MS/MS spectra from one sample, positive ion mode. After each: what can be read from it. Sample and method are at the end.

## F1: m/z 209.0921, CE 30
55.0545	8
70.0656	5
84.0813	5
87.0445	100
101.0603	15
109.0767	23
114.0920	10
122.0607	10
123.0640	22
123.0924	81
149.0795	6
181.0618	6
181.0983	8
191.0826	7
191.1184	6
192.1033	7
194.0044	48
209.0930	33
Mass differences fit C3H2O3 to 123.0924. Main product ions: 123.0924 C7H11N2+, 109.0767 C6H9N2+, 87.0445 C4H7O2+. Ion C10H13N2O3+, likely [M+H]+ of C10H12N2O3; structure open.

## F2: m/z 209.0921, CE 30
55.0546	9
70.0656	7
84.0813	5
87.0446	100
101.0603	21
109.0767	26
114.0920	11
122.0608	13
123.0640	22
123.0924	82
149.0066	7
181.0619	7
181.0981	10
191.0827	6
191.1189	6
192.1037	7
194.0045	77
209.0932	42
Mass differences fit CO to 181.0981, C3H2O3 to 123.0924. Peaks explained: 181.0981 C9H13N2O2+, 123.0924 C7H11N2+, 122.0608 C7H8NO+, 109.0767 C6H9N2+, 101.0603 C5H9O2+, 87.0446 C4H7O2+. Ion C10H13N2O3+, likely [M+H]+ of C10H12N2O3; structure open.

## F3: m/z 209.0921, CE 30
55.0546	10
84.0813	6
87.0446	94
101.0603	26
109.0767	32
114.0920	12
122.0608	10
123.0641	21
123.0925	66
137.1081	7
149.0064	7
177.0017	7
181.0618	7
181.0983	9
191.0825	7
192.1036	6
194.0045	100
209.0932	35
Mass differences fit C3H2O3 to 123.0925. Peaks explained: 123.0925 C7H11N2+, 122.0608 C7H8NO+, 109.0767 C6H9N2+, 101.0603 C5H9O2+, 87.0446 C4H7O2+, 55.0546 C4H7+. Ion C10H13N2O3+, likely [M+H]+ of C10H12N2O3; structure open.

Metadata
Instrument: Thermo Orbitrap Exploris 480
Sample: clinical group: ME/CFS patient; extract: 50% methanol, C18 solid phase extraction; material: feces; sample source: Fecal sample; condition: MECFS; chromatography: Reversed phase; CORTECS UPLC T3 (50 x 2.1mm, 1.6um)
Data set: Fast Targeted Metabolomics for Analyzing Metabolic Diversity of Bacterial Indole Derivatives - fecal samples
